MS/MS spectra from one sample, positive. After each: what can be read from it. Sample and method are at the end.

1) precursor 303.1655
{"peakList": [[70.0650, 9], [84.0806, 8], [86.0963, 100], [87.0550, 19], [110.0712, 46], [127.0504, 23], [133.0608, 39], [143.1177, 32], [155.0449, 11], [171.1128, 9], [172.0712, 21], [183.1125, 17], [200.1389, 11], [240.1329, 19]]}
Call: Assigned ions: 172.0712 C6H10N3O3+, 143.1177 C7H15N2O+, 133.0608 C4H9N2O3+, 127.0504 C5H7N2O2+, 110.0712 C5H8N3+, 86.0963 C5H12N+. Best ion formula, uncertain: C12H23N4O5+. RT = 101 s.
Possible structures for C12H22N4O5 [M+H]+ (probability): Gly-Asn-Ile, CCC(C)C(NC(=O)C(CC(N)=O)NC(=O)CN)C(=O)O (0.06); Asn-Gly-Ile, CCC(C)C(NC(=O)CNC(=O)C(N)CC(N)=O)C(=O)O (0.05); CCC(C)C(NC(=O)CNC(=O)CNC(=O)CN)C(=O)O (in silico) (0.04); other (0.85)

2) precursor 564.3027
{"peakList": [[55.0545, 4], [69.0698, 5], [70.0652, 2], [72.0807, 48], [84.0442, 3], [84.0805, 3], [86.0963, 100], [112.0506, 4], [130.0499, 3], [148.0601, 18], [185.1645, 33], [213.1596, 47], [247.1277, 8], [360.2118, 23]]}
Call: Fragments with one fitting formula: 148.0601 C5H10NO4+, 86.0963 C5H12N+, 72.0807 C4H10N+, 69.0698 C5H9+. Commonly read as 86.0963 (leucine or isoleucine immonium), though other structures fit. Formula: undetermined. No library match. RT = 166 s

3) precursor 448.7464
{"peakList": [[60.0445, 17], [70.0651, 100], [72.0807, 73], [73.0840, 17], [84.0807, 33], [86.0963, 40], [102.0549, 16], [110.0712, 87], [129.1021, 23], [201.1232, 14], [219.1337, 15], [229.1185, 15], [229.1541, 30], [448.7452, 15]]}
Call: Fragments with one fitting formula: 110.0712 C5H8N3+, 86.0963 C5H12N+, 84.0807 C5H10N+, 72.0807 C4H10N+, 70.0651 C4H8N+. Commonly read as 110.0712 (histidine immonium), 86.0963 (leucine or isoleucine immonium), 84.0807 (lysine or pipecolate immonium), though other structures fit. Formula: undetermined. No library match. RT = 210 s

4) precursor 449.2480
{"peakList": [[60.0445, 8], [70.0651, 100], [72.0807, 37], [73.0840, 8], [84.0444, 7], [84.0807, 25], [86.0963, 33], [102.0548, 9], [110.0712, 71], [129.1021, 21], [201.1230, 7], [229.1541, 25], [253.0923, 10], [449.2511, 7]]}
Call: Fragments with one fitting formula: 110.0712 C5H8N3+, 86.0963 C5H12N+, 84.0807 C5H10N+, 72.0807 C4H10N+, 70.0651 C4H8N+. Commonly read as 110.0712 (histidine immonium), 86.0963 (leucine or isoleucine immonium), 84.0807 (lysine or pipecolate immonium), though other structures fit. Formula: undetermined. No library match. RT = 211 s

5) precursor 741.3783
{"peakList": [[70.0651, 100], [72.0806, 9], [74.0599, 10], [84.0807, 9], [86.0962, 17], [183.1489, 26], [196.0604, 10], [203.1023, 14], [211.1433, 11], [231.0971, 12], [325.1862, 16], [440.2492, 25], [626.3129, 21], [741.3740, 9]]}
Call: Assigned ions: 626.3129 C27H44N7O10+, 183.1489 C10H19N2O+, 86.0962 C5H12N+, 70.0651 C4H8N+. Best ion formula, uncertain: C32H53N8O12+. RT = 222 s.
Possible structures for C32H52N8O12 [M+H]+ (probability): CC(C)CC(NC(=O)C1CCCN1C(=O)C(C)NC(=O)C(CCC(=O)O)NC(=O)C(N)C(C)O)C(=O)NC(CC(N)=O)C(=O)N1CCCC1C(=O)O (in silico) (0.12); other (0.88)

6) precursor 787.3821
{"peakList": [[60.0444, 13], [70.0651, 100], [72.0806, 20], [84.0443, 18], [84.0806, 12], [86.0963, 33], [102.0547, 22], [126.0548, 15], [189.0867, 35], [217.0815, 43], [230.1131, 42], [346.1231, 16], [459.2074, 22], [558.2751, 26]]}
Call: Main product ions: 217.0815 C8H13N2O5+, 70.0651 C4H8N+. Ion C33H55N8O14+, likely [M+H]+ of C33H54N8O14; structure open. Likely class: Carboxylic acids and derivatives. RT = 238 s.
Possible structures for C33H54N8O14 [M+H]+ (probability): CCC(C)C(NC(=O)C(CCC(=O)O)NC(=O)C(CCC(=O)O)NC(=O)C(N)CO)C(=O)NC(C(=O)N1CCCC1C(=O)NC(CC(N)=O)C(=O)O)C(C)C (in silico) (0.11); other (0.89)

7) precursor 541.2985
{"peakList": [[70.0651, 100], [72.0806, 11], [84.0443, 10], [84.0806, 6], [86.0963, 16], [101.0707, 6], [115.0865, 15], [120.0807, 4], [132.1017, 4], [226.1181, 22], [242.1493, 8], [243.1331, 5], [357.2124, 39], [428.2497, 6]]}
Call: Best ion formula, uncertain: C24H41N6O8+. Another ion of the same compound would help confirm this. RT = 246 s

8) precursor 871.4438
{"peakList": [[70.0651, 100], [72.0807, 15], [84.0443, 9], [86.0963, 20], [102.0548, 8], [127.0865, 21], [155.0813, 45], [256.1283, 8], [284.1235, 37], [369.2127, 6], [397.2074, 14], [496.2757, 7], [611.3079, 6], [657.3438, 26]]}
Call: Fragments with one fitting formula: 155.0813 C7H11N2O2+, 127.0865 C6H11N2O+, 86.0963 C5H12N+, 72.0807 C4H10N+, 70.0651 C4H8N+. Commonly read as 86.0963 (leucine or isoleucine immonium), 70.0651 (proline immonium), though other structures fit. Formula: undetermined. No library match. RT = 252 s

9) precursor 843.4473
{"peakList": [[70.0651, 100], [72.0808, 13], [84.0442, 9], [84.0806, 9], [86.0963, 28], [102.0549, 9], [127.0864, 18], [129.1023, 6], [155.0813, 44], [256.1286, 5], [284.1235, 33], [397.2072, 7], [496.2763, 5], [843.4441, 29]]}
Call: Fragments with one fitting formula: 155.0813 C7H11N2O2+, 127.0864 C6H11N2O+, 86.0963 C5H12N+, 72.0808 C4H10N+, 70.0651 C4H8N+. Commonly read as 86.0963 (leucine or isoleucine immonium), 70.0651 (proline immonium), though other structures fit. Formula: undetermined. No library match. RT = 253 s

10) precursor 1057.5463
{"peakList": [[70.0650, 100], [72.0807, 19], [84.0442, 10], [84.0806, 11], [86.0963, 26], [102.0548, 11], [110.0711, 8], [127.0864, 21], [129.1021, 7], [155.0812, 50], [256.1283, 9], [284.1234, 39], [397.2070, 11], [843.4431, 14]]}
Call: Fragments with one fitting formula: 155.0812 C7H11N2O2+, 127.0864 C6H11N2O+, 86.0963 C5H12N+, 72.0807 C4H10N+, 70.0650 C4H8N+. Commonly read as 86.0963 (leucine or isoleucine immonium), 70.0650 (proline immonium), though other structures fit. Formula: undetermined. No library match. RT = 273 s

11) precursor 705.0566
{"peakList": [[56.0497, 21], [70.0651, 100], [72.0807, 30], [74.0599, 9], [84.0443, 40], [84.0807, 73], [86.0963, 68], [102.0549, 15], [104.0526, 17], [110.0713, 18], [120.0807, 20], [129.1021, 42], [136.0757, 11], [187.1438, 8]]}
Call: Fragments with one fitting formula: 129.1021 C6H13N2O+, 86.0963 C5H12N+, 84.0807 C5H10N+, 84.0443 C4H6NO+, 70.0651 C4H8N+. Commonly read as 86.0963 (leucine or isoleucine immonium), 84.0807 (lysine or pipecolate immonium), 84.0443 (glutamate or glutamine fragment), though other structures fit. Formula: undetermined. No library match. RT = 279 s

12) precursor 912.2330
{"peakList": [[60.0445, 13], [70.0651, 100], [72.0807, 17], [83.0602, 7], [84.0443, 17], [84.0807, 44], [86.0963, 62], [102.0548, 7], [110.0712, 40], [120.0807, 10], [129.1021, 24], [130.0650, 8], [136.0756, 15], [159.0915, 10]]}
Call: Fragments with one fitting formula: 129.1021 C6H13N2O+, 110.0712 C5H8N3+, 86.0963 C5H12N+, 84.0807 C5H10N+, 70.0651 C4H8N+. Commonly read as 110.0712 (histidine immonium), 86.0963 (leucine or isoleucine immonium), 84.0807 (lysine or pipecolate immonium), though other structures fit. Formula: undetermined. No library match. RT = 288 s

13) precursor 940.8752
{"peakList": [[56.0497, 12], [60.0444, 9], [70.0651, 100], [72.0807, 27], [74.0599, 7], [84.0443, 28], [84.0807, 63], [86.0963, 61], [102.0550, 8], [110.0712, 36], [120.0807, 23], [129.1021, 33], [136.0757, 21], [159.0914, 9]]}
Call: Fragments with one fitting formula: 129.1021 C6H13N2O+, 110.0712 C5H8N3+, 86.0963 C5H12N+, 84.0807 C5H10N+, 70.0651 C4H8N+. Commonly read as 110.0712 (histidine immonium), 86.0963 (leucine or isoleucine immonium), 84.0807 (lysine or pipecolate immonium), though other structures fit. Formula: undetermined. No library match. RT = 290 s

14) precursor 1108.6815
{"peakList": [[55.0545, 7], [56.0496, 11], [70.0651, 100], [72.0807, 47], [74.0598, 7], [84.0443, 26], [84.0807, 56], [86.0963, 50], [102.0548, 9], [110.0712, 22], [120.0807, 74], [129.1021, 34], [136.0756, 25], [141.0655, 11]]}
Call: Fragments with one fitting formula: 120.0807 C8H10N+, 86.0963 C5H12N+, 84.0807 C5H10N+, 72.0807 C4H10N+, 70.0651 C4H8N+. Commonly read as 120.0807 (phenylalanine immonium), 86.0963 (leucine or isoleucine immonium), 84.0807 (lysine or pipecolate immonium), though other structures fit. Formula: undetermined. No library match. RT = 296 s

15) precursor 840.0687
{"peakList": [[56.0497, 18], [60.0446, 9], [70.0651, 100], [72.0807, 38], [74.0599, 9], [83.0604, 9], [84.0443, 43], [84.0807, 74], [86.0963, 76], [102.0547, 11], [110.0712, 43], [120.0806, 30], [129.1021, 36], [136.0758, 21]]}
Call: Fragments with one fitting formula: 110.0712 C5H8N3+, 86.0963 C5H12N+, 84.0807 C5H10N+, 84.0443 C4H6NO+, 70.0651 C4H8N+. Commonly read as 110.0712 (histidine immonium), 86.0963 (leucine or isoleucine immonium), 84.0807 (lysine or pipecolate immonium), though other structures fit. Formula: undetermined. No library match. RT = 297 s

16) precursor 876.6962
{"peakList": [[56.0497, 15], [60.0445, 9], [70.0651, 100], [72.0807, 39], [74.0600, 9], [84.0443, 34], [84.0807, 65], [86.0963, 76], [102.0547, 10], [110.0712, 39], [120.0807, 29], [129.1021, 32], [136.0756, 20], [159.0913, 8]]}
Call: Fragments with one fitting formula: 110.0712 C5H8N3+, 86.0963 C5H12N+, 84.0807 C5H10N+, 72.0807 C4H10N+, 70.0651 C4H8N+. Commonly read as 110.0712 (histidine immonium), 86.0963 (leucine or isoleucine immonium), 84.0807 (lysine or pipecolate immonium), though other structures fit. Formula: undetermined. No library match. RT = 297 s

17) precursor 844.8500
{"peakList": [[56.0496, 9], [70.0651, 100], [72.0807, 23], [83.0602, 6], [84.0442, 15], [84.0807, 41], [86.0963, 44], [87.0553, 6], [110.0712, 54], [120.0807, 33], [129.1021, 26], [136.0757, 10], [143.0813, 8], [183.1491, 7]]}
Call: Fragments with one fitting formula: 120.0807 C8H10N+, 110.0712 C5H8N3+, 86.0963 C5H12N+, 84.0807 C5H10N+, 70.0651 C4H8N+. Commonly read as 120.0807 (phenylalanine immonium), 110.0712 (histidine immonium), 86.0963 (leucine or isoleucine immonium), though other structures fit. Formula: undetermined. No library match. RT = 299 s

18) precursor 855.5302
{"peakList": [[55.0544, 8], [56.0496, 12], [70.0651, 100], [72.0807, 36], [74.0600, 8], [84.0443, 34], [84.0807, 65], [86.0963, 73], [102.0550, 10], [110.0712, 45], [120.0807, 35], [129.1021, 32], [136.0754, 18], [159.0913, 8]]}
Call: Fragments with one fitting formula: 110.0712 C5H8N3+, 86.0963 C5H12N+, 84.0807 C5H10N+, 72.0807 C4H10N+, 70.0651 C4H8N+. Commonly read as 110.0712 (histidine immonium), 86.0963 (leucine or isoleucine immonium), 84.0807 (lysine or pipecolate immonium), though other structures fit. Formula: undetermined. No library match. RT = 300 s

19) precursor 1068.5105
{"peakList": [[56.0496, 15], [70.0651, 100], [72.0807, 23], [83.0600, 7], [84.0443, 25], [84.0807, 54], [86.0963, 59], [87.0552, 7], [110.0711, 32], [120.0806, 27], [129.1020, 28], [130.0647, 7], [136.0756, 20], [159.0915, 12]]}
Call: Fragments with one fitting formula: 129.1020 C6H13N2O+, 110.0711 C5H8N3+, 86.0963 C5H12N+, 84.0807 C5H10N+, 70.0651 C4H8N+. Commonly read as 110.0711 (histidine immonium), 86.0963 (leucine or isoleucine immonium), 84.0807 (lysine or pipecolate immonium), though other structures fit. Formula: undetermined. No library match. RT = 304 s

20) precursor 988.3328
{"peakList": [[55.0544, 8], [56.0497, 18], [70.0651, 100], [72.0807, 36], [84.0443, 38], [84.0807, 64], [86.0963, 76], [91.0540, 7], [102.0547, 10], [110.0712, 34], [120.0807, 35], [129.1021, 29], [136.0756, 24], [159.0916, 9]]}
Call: Fragments with one fitting formula: 86.0963 C5H12N+, 84.0807 C5H10N+, 84.0443 C4H6NO+, 72.0807 C4H10N+, 70.0651 C4H8N+. Commonly read as 86.0963 (leucine or isoleucine immonium), 84.0807 (lysine or pipecolate immonium), 84.0443 (glutamate or glutamine fragment), though other structures fit. Formula: undetermined. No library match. RT = 305 s

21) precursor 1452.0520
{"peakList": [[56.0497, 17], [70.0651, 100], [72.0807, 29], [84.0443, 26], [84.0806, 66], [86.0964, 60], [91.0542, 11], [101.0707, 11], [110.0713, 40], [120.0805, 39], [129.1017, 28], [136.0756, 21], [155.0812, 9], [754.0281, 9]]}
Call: Fragments with one fitting formula: 120.0805 C8H10N+, 110.0713 C5H8N3+, 86.0964 C5H12N+, 84.0806 C5H10N+, 70.0651 C4H8N+. Commonly read as 120.0805 (phenylalanine immonium), 110.0713 (histidine immonium), 86.0964 (leucine or isoleucine immonium), though other structures fit. Formula: undetermined. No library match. RT = 306 s

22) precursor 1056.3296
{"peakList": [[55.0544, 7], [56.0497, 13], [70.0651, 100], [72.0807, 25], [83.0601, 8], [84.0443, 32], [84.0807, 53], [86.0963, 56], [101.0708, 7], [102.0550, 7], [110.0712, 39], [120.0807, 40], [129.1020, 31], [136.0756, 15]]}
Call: Fragments with one fitting formula: 120.0807 C8H10N+, 110.0712 C5H8N3+, 86.0963 C5H12N+, 84.0807 C5H10N+, 70.0651 C4H8N+. Commonly read as 120.0807 (phenylalanine immonium), 110.0712 (histidine immonium), 86.0963 (leucine or isoleucine immonium), though other structures fit. Formula: undetermined. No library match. RT = 310 s

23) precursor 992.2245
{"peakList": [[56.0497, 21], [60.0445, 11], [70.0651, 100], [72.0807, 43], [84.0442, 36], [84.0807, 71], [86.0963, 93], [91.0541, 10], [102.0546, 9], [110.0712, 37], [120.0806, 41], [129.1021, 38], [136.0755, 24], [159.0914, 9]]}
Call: Fragments with one fitting formula: 120.0806 C8H10N+, 86.0963 C5H12N+, 84.0807 C5H10N+, 72.0807 C4H10N+, 70.0651 C4H8N+. Commonly read as 120.0806 (phenylalanine immonium), 86.0963 (leucine or isoleucine immonium), 84.0807 (lysine or pipecolate immonium), though other structures fit. Formula: undetermined. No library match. RT = 310 s

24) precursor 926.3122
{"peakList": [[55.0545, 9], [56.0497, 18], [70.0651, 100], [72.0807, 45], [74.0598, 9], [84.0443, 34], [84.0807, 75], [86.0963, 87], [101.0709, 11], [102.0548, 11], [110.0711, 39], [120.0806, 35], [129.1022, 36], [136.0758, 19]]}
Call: Fragments with one fitting formula: 110.0711 C5H8N3+, 86.0963 C5H12N+, 84.0807 C5H10N+, 72.0807 C4H10N+, 70.0651 C4H8N+. Commonly read as 110.0711 (histidine immonium), 86.0963 (leucine or isoleucine immonium), 84.0807 (lysine or pipecolate immonium), though other structures fit. Formula: undetermined. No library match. RT = 313 s

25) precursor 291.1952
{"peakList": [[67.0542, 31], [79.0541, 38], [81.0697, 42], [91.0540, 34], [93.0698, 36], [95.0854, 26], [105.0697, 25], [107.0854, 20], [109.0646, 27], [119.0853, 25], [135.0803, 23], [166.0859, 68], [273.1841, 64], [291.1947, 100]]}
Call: Neutral losses: H2O to 273.1841. Main product ions: 273.1841 C18H25O2+, 81.0697 C6H9+, 79.0541 C6H7+. The ion is C18H27O3+. May be an in-source fragment. RT = 321 s

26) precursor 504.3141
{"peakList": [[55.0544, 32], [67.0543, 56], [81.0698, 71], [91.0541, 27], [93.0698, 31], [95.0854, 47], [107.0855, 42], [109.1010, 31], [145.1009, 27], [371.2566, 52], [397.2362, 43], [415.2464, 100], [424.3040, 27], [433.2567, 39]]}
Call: Best ion formula, uncertain: C29H46NO4S+. May be an in-source fragment. RT = 329 s

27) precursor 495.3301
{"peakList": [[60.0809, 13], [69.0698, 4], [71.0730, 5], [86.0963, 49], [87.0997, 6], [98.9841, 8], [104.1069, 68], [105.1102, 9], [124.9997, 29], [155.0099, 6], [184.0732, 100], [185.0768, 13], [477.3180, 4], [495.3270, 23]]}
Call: Fragments with one fitting formula: 104.1069 C5H14NO+, 86.0963 C5H12N+, 60.0809 C3H10N+. Commonly read as 104.1069 (choline), though other structures fit. Formula: undetermined. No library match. RT = 444 s

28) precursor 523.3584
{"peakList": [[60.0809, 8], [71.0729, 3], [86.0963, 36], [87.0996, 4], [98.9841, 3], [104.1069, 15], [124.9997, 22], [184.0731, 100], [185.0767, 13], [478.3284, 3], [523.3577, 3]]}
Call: The ion is C26H53NO7P+. Likely class: Glycerophospholipids. The selected precursor is its M+1 isotope peak. RT = 449 s

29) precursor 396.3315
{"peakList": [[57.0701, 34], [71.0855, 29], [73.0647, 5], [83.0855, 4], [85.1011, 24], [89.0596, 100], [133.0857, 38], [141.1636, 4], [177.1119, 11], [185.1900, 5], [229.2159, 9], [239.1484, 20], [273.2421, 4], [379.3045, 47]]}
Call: Neutral losses: NH3 to 379.3045. Main product ions: 379.3045 C20H43O6+, 133.0857 C6H13O3+, 89.0596 C4H9O2+. Tentatively 2-[2-[2-[2-(2-decoxyethoxy)ethoxy]ethoxy]ethoxy]ethanol, CCCCCCCCCCOCCOCCOCCOCCOCCO or a related isomer (C20H42O6, [M+NH4]+). RT = 449 s.
Possible structures for C20H42O6 [M+NH4]+ (probability): 2-[2-[2-[2-(2-decoxyethoxy)ethoxy]ethoxy]ethoxy]ethanol, CCCCCCCCCCOCCOCCOCCOCCOCCO (0.53); CCCCC(C)CCCCOCCOCCOCCOCCOCCO (0.06); CCCCCCC(C)CCOCCOCCOCCOCCOCCO (0.05); CC(C)CCCCCCCOCCOCCOCCOCCOCCO (0.04); CCCCCC(C)CCCOCCOCCOCCOCCOCCO (0.04); other (0.28)

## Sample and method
Source: Mus musculus
Instrument: Q Exactive
Dataset: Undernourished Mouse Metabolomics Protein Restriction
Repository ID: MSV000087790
